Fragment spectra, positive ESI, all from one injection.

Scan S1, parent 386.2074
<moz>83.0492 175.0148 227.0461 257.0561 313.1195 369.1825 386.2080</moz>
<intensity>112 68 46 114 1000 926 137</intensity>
<ann>"C5H7O+" "C6H8O4P+" "C10H12O4P+" "C11H14O5P+" "C15H22O5P+ (loss of C4H11N)" "C19H30O5P+ (loss of NH3)" "C19H33NO5P+ precursor"</ann>
Annotation: Ion formula probably C19H33NO5P+. Retention time: 0.8 min.

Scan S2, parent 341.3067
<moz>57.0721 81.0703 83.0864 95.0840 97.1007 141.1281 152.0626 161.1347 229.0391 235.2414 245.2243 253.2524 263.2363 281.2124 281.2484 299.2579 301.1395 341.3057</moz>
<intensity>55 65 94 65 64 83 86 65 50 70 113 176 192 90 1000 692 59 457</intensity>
<ann>"" "C6H9+" "C6H11+" "" "C7H13+" "C9H17O+" "" "" "" "C17H31+" "C18H29+ (loss of C3H12O3)" "C17H33O+ (loss of C4H8O2)" "C18H31O+ (loss of C3H10O2)" "" "C18H33O2+ (loss of C3H8O)" "C18H35O3+ (loss of C3H6)" "" "C21H41O3+ precursor"</ann>
Annotation: C21H41O3+; most likely C21H40O3 as [M+H]+. No structure assigned. Retention time: 1.1 min.

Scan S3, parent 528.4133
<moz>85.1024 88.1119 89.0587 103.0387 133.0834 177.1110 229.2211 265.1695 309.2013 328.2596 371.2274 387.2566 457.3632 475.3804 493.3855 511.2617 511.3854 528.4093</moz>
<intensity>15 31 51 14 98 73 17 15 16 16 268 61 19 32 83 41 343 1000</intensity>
<ann>"" "" "C4H9O2+" "" "" "C8H17O4+" "" "" "" "" "C16H35O9+" "" "" "" "" "" "C26H55O9+ (loss of NH3)" "C26H58NO9+ precursor"</ann>
Annotation: Tentatively CCCCCCCCCCOCCOCCOCCOCCOCCOCCOCCOCCO or a related isomer (C26H54O9, [M+NH4]+). Retention time: 1.1 min.
Structure candidates for C26H54O9 [M+NH4]+, most likely first: CCCCCCCCCCOCCOCCOCCOCCOCCOCCOCCOCCO 55%; CC(C)CCCCCCCOCCOCCOCCOCCOCCOCCOCCOCCO 3%; other 42%

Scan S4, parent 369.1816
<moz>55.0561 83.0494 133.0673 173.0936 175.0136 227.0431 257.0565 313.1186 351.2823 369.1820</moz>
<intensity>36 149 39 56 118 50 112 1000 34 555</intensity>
<ann>"" "C5H7O+" "" "" "" "C12H7N2O3+" "C13H9N2O4+" "C17H17N2O4+ (loss of C4H8)" "" "C21H25N2O4+ precursor"</ann>
Annotation: Ion formula probably C21H25N2O4+. Retention time: 0.9 min.

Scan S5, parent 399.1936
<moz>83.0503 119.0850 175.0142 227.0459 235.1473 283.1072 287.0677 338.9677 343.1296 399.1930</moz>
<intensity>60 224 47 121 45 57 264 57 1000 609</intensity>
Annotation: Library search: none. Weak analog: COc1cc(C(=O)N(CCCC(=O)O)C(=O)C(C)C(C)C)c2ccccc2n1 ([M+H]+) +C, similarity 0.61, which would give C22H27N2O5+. Formula candidates: C22H27N2O5+ (84% of fragment height). Mass differences fit C4H8 to 343.1296. By mass alone: 119.0850 C9H11+, 83.0503 C5H7O+. Retention time: 0.9 min.

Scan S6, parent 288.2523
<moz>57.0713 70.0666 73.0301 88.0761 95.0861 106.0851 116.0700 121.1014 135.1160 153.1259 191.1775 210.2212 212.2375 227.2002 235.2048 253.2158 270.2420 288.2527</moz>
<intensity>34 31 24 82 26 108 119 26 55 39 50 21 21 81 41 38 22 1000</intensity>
<ann>"" "" "" "C4H10NO+" "C7H11+" "C4H12NO2+" "C5H10NO2+" "C9H13+" "C10H15+" "C10H17O+" "C14H23+ (loss of C2H11NO3)" "C14H28N+ (loss of C2H6O3)" "C14H30N+ (loss of C2H4O3)" "C14H27O2+ (loss of C2H7NO)" "C16H27O+ (loss of 2 H2O + NH3)" "C16H29O2+ (loss of H2O + NH3)" "C16H32NO2+ (loss of H2O)" "C16H34NO3+ precursor"</ann>
Annotation: Tentatively Lauryl diethanolamide, CCCCCCCCCCCC(=O)N(CCO)CCO or a related isomer (C16H33NO3, [M+H]+). Retention time: 0.9 min.
Structure candidates for C16H33NO3 [M+H]+, most likely first: Lauryl diethanolamide, CCCCCCCCCCCC(=O)N(CCO)CCO 58%; other 42%

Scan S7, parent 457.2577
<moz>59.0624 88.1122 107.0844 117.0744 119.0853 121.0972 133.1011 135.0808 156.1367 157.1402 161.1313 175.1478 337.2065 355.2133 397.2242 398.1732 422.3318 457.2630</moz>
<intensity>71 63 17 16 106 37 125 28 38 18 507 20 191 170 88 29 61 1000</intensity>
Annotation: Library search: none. Formula: undetermined. By mass alone: 133.1011 C10H13+, 119.0853 C9H11+, 88.1122 C5H14N+. Retention time: 1.1 min.

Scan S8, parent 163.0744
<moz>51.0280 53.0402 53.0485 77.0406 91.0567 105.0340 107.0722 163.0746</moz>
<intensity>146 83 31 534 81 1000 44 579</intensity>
<ann>"" "" "" "" "" "C7H5O+ (loss of C3H6O)" "" "C10H11O2+ precursor"</ann>
Annotation: Ion formula probably C10H11O2+. Possibly formed in the source. Retention time: 1.0 min.

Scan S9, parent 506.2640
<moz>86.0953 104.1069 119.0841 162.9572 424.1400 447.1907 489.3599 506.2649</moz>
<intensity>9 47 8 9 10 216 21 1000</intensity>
<ann>"C5H12N+" "C5H14NO+" "" "" "" "C19H37KO7P+ (loss of C3H9N)" "" "C22H46KNO7P+ precursor"</ann>
Annotation: Probably LPC 14:0, C22H46NO7P, as [M+K]+. Retention time: 1.1 min.

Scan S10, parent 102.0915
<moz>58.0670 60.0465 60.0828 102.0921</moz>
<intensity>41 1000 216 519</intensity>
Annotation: Ion formula probably C5H12NO+. Some main peaks are unassigned, so the spectrum may be mixed. Retention time: 1.1 min.

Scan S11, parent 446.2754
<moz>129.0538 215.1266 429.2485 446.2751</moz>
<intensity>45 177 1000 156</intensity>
<ann>"C6H9O3+" "C11H19O4+" "C22H37O8+ (loss of NH3)" "C22H40NO8+ precursor"</ann>
Annotation: Tentatively CC1(C)COC(=O)CCCCC(=O)OCC(C)(C)COC(=O)CCCCC(=O)OC1 (C22H36O8, [M+NH4]+). Retention time: 0.8 min.
Structure candidates for C22H36O8 [M+NH4]+, most likely first: CC1(C)COC(=O)CCCCC(=O)OCC(C)(C)COC(=O)CCCCC(=O)OC1 68%; other 32%

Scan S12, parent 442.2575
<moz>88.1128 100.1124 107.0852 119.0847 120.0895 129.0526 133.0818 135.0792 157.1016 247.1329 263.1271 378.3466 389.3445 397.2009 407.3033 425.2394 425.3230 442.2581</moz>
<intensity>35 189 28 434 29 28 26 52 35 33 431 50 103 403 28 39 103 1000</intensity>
<ann>"C5H14N+" "C6H14N+" "C8H11+" "C9H11+" "" "" "" "C9H11O+" "C12H13+" "C15H19O3+" "C15H19O4+" "" "" "C24H29O5+ (loss of C2H7N)" "" "" "" "C26H36NO5+ precursor"</ann>
Annotation: Ion formula probably C26H36NO5+. Retention time: 1.0 min.

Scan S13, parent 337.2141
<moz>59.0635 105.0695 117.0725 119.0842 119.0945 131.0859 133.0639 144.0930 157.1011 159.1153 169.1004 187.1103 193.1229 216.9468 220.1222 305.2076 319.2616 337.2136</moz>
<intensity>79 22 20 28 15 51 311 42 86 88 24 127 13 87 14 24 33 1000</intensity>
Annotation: The ion is C18H34KO3+. Another ion of the same compound would help confirm this. Retention time: 1.1 min.

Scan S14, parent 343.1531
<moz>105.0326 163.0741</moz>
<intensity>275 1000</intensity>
<ann>"C7H5O+" "C10H11O2+"</ann>
Annotation: Tentatively Di(propylene glycol) dibenzoate, CC(COCC(C)OC(=O)c1ccccc1)OC(=O)c1ccccc1 (C20H22O5, [M+H]+). Class: Benzene and substituted derivatives. Retention time: 0.9 min.
Structure candidates for C20H22O5 [M+H]+, most likely first: Di(propylene glycol) dibenzoate, CC(COCC(C)OC(=O)c1ccccc1)OC(=O)c1ccccc1 69%; 2-(2-benzoyloxypropoxy)propyl benzoate, CC(COC(=O)c1ccccc1)OCC(C)OC(=O)c1ccccc1 9%; 3-(3-benzoyloxypropoxy)propyl benzoate, O=C(OCCCOCCCOC(=O)c1ccccc1)c1ccccc1 8%; 2-(1-benzoyloxypropan-2-yloxy)propyl benzoate, CC(COC(=O)c1ccccc1)OC(C)COC(=O)c1ccccc1 8%; other 6%

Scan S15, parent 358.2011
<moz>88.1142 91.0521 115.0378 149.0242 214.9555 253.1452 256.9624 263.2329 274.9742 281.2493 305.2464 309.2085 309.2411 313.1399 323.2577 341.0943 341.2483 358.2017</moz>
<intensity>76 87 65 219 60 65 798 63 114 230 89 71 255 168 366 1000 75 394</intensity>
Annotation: Ion formula probably C21H28NO4+. The call may need more than this one scan. Some main peaks are unassigned, so the spectrum may be mixed. Retention time: 1.1 min.

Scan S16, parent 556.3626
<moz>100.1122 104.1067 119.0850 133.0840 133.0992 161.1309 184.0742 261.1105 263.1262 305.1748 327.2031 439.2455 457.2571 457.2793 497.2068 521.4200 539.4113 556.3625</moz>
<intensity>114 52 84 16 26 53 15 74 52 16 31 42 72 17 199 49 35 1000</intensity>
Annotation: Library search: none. Formula: undetermined. By mass alone: 119.0850 C9H11+, 104.1067 C5H14NO+, 100.1122 C6H14N+. Retention time: 1.0 min.

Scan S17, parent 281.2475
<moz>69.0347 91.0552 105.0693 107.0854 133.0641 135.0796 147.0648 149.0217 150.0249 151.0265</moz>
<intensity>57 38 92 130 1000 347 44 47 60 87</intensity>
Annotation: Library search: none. Formula candidates: C18H33O2+ (68% of fragment height). Assuming C18H33O2+: main product ions: 135.0796 C9H11O+, 107.0854 C8H11+, 105.0693 C8H9+. Retention time: 0.9 min.

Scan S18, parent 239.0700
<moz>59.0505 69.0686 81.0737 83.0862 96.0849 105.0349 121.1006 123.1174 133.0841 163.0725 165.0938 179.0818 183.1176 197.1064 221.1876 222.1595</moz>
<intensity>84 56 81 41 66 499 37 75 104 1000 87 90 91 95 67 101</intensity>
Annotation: Ion formula probably C15H11O3+. This scan alone may not settle the call. Retention time: 1.1 min.

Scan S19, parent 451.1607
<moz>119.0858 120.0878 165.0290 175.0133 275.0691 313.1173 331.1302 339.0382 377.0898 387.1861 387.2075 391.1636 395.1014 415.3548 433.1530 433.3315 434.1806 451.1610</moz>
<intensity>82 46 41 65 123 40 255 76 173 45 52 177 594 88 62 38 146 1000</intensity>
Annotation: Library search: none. Formula candidates: C21H28N2O7P+ (71% of fragment height). By mass alone: 119.0858 C9H11+. Retention time: 1.0 min.

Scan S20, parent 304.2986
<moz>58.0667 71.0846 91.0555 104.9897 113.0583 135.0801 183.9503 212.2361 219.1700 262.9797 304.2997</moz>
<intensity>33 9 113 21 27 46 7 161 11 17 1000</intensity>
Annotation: The ion is C21H38N+. This scan alone may not settle the call. Retention time: 1.1 min.

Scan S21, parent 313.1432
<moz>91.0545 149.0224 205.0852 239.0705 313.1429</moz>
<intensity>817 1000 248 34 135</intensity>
<ann>"C7H7+" "C8H5O3+" "C12H13O3+" "" "C19H21O4+ precursor"</ann>
Annotation: Tentatively Benzyl butyl phthalate, CCCCOC(=O)c1ccccc1C(=O)OCc1ccccc1 or a related isomer (C19H20O4, [M+H]+). Class: Benzene and substituted derivatives. Retention time: 1.1 min.
Structure candidates for C19H20O4 [M+H]+, most likely first: Benzyl butyl phthalate, CCCCOC(=O)c1ccccc1C(=O)OCc1ccccc1 58%; other 42%

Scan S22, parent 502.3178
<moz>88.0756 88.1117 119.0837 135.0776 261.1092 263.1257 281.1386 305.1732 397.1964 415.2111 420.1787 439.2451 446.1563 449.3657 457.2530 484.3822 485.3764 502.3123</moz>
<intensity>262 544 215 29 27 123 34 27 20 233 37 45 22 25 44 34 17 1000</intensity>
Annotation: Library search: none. Formula: undetermined. By mass alone: 88.1117 C5H14N+, 88.0756 C4H10NO+. Retention time: 1.1 min.

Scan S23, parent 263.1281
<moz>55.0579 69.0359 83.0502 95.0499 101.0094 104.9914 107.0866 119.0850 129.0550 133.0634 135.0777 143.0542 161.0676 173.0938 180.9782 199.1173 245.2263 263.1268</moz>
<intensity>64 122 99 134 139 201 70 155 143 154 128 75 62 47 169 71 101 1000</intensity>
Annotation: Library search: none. Formula: undetermined. By mass alone: 119.0850 C9H11+, 107.0866 C8H11+, 95.0499 C6H7O+, 83.0502 C5H7O+. Retention time: 1.1 min.

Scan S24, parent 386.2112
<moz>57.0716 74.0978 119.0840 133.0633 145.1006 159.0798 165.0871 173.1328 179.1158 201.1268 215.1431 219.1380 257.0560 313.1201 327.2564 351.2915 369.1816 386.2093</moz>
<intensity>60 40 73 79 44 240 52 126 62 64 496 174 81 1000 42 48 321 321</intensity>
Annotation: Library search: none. Formula candidates: C18H32N3O4S+ (80% of fragment height); C21H28N3O4+ (84% of fragment height). Assuming C18H32N3O4S+: fragments: 369.1816 C18H29N2O4S+, 313.1201 C14H21N2O4S+, 219.1380 C14H19O2+, 215.1431 C15H19O+, 201.1268 C14H17O+, 173.1328 C13H17+, 165.0871 C5H13N2O4+, 159.0798 C11H11O+, 145.1006 C11H13+, 119.0840 C9H11+. Mass differences fit NH3 to 369.1816. Retention time: 1.1 min.

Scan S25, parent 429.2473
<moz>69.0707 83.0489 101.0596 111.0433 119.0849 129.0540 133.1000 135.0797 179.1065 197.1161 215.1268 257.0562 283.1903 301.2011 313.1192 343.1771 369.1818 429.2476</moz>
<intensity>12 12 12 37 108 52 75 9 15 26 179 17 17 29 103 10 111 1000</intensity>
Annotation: Possibly a dimer of the ion at 215.1268. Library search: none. Formula: undetermined. By mass alone: 119.0849 C9H11+, 69.0707 C5H9+. Retention time: 0.8 min.

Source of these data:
Source: Homo sapiens
Preparation in this study: Serum lipid extraction.
Method: LC-QTOF positive mode
Clinical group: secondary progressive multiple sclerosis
Material: serum
Study: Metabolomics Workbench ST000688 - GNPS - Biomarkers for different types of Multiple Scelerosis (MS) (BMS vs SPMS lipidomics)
